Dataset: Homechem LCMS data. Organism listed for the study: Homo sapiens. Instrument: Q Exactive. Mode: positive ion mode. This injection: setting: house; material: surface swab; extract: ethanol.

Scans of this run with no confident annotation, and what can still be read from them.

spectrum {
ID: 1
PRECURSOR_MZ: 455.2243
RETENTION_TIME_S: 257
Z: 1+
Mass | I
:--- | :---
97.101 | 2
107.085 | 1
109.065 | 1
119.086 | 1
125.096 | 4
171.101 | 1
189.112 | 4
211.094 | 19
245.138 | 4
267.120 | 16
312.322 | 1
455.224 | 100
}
Best ion formula, uncertain: C21H36NaO9+.
Assigned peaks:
m/z 97.101 C7H13+
m/z 125.096 C8H13O+
m/z 189.112 C9H17O4+
m/z 211.094 C9H16NaO4+
m/z 245.138 C12H21O5+
m/z 267.120 C12H20NaO5+
m/z 455.224 C21H36NaO9+ precursor

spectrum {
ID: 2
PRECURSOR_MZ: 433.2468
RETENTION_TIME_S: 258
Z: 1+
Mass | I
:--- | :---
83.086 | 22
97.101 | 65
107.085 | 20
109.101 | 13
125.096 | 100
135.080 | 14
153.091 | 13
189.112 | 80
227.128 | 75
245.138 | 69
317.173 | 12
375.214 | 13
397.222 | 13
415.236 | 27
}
Mass differences fit H2O to 415.236. By mass alone: 135.080 C9H11O+, 125.096 C8H13O+, 109.101 C8H13+, 107.085 C8H11+, 97.101 C7H13+, 83.086 C6H11+.

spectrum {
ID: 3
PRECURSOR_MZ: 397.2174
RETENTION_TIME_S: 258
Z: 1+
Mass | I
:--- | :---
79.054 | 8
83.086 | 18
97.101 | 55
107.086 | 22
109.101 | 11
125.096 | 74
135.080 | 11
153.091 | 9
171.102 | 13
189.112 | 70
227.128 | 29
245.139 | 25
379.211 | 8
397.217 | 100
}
By mass alone: 171.102 C9H15O3+, 135.080 C9H11O+, 125.096 C8H13O+, 109.101 C8H13+, 107.086 C8H11+, 97.101 C7H13+, 83.086 C6H11+, 79.054 C6H7+. Candidate ion formulas, none certain: C18H38O5PS+ (94% of fragment height).

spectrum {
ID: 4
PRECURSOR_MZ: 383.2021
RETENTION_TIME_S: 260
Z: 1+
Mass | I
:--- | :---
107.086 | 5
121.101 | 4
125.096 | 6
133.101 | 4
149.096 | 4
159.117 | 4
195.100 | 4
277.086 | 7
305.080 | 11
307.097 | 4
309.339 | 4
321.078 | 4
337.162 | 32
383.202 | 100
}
By mass alone: 159.117 C12H15+, 149.096 C10H13O+, 133.101 C10H13+, 121.101 C9H13+, 107.086 C8H11+.

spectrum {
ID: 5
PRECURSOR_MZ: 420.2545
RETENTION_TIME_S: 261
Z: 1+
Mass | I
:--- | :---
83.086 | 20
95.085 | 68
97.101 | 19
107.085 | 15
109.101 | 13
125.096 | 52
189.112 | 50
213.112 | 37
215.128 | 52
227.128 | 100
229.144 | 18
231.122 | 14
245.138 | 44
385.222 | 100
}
By mass alone: 125.096 C8H13O+, 109.101 C8H13+, 107.085 C8H11+, 97.101 C7H13+, 95.085 C7H11+, 83.086 C6H11+.

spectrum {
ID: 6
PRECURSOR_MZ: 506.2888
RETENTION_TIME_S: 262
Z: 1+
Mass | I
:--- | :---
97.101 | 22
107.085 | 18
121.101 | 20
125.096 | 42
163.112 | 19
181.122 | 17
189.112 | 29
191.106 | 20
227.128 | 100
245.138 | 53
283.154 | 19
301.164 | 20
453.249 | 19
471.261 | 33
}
By mass alone: 163.112 C11H15O+, 125.096 C8H13O+, 121.101 C9H13+, 107.085 C8H11+, 97.101 C7H13+. Candidate ion formulas, none certain: C31H40NO5+ (89% of fragment height).

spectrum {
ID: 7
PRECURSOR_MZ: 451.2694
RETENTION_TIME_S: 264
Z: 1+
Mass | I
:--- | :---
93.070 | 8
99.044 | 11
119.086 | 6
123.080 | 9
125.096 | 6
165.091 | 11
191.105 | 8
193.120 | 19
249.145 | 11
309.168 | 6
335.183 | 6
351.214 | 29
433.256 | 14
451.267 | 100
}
By mass alone: 125.096 C8H13O+, 123.080 C8H11O+, 119.086 C9H11+, 99.044 C5H7O2+, 93.070 C7H9+.

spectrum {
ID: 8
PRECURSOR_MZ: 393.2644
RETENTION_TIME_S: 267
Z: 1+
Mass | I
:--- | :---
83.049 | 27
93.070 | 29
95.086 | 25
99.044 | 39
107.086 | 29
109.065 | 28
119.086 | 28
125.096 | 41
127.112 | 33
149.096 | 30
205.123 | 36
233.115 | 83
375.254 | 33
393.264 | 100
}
Ion formula C23H37O5+; adduct and structure open. A better scan would help confirm this.
Assigned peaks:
m/z 83.049 C5H7O+
m/z 93.070 C7H9+
m/z 95.086 C7H11+
m/z 99.044 C5H7O2+
m/z 107.086 C8H11+
m/z 109.065 C7H9O+
m/z 119.086 C9H11+
m/z 125.096 C8H13O+
m/z 127.112 C8H15O+
m/z 149.096 C10H13O+
m/z 205.123 C13H17O2+
m/z 375.254 C23H35O4+
m/z 393.264 C23H37O5+ precursor

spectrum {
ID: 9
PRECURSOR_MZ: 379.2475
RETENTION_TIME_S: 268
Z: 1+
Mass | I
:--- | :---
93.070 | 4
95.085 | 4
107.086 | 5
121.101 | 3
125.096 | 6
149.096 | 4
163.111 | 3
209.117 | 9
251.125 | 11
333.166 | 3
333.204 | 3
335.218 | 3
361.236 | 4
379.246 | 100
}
Likely formula C22H34O5 ([M+H]+, ion C22H35O5+).
Assigned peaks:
m/z 93.070 C7H9+
m/z 95.085 C7H11+
m/z 107.086 C8H11+
m/z 121.101 C9H13+
m/z 125.096 C8H13O+
m/z 149.096 C10H13O+
m/z 163.111 C11H15O+
m/z 209.117 C12H17O3+
m/z 361.236 C22H33O4+
m/z 379.246 C22H35O5+ precursor

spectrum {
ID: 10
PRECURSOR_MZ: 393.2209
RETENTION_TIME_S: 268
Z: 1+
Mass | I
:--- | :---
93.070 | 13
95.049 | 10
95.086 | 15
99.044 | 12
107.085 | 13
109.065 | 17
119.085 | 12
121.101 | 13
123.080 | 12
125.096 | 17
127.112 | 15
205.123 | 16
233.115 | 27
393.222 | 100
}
By mass alone: 127.112 C8H15O+, 125.096 C8H13O+, 123.080 C8H11O+, 121.101 C9H13+, 119.085 C9H11+, 109.065 C7H9O+, 107.085 C8H11+, 99.044 C5H7O2+, 95.086 C7H11+, 95.049 C6H7O+, 93.070 C7H9+.

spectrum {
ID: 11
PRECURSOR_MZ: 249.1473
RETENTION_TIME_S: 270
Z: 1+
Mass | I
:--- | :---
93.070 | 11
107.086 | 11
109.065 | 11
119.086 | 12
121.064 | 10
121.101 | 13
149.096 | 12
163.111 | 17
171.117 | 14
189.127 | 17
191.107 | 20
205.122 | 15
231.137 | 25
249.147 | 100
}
Ion formula C15H21O3+; adduct and structure open. A better scan would help confirm this.
Assigned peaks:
m/z 93.070 C7H9+
m/z 107.086 C8H11+
m/z 109.065 C7H9O+
m/z 119.086 C9H11+
m/z 121.064 C8H9O+
m/z 121.101 C9H13+
m/z 149.096 C10H13O+
m/z 163.111 C11H15O+
m/z 171.117 C13H15+
m/z 189.127 C13H17O+
m/z 191.107 C12H15O2+
m/z 205.122 C13H17O2+
m/z 249.147 C15H21O3+ precursor

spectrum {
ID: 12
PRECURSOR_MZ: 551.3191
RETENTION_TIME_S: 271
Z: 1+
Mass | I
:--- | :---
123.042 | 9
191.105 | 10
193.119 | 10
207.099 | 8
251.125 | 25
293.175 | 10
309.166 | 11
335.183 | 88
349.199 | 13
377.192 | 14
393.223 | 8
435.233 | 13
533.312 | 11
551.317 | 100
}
Best ion formula, uncertain: C28H48NaO9+.
Assigned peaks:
m/z 123.042 C5H8NaO2+
m/z 191.105 C10H16NaO2+
m/z 193.119 C10H18NaO2+
m/z 207.099 C10H16NaO3+
m/z 251.125 C12H20NaO4+
m/z 293.175 C17H25O4+
m/z 335.183 C17H28NaO5+
m/z 349.199 C18H30NaO5+
m/z 377.192 C19H30NaO6+
m/z 393.223 C20H34NaO6+
m/z 551.317 C28H48NaO9+ precursor

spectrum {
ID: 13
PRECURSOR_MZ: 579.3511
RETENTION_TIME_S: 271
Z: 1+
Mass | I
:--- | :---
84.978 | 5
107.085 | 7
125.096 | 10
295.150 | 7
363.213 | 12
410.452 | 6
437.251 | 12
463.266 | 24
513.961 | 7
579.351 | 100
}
Best ion formula, uncertain: C32H51O9+. A better scan would help confirm this.

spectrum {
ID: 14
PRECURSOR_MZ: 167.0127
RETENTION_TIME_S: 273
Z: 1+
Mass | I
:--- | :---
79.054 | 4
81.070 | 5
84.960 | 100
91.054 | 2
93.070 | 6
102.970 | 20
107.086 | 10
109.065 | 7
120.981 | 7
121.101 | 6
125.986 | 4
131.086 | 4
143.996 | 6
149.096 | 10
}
Probably not a sample metabolite as such: calcium adduct ion, CaC5H7N2O2+.

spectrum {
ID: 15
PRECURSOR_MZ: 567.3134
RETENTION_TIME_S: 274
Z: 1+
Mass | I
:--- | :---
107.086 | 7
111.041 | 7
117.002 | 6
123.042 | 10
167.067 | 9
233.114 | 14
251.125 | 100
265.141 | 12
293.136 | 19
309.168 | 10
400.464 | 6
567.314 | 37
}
Best ion formula, uncertain: C28H48NaO10+.
Assigned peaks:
m/z 107.086 C8H11+
m/z 111.041 C4H8NaO2+
m/z 123.042 C5H8NaO2+
m/z 167.067 C7H12NaO3+
m/z 233.114 C12H18NaO3+
m/z 251.125 C12H20NaO4+
m/z 265.141 C13H22NaO4+
m/z 293.136 C14H22NaO5+
m/z 309.168 C15H26NaO5+
m/z 567.314 C28H48NaO10+ precursor
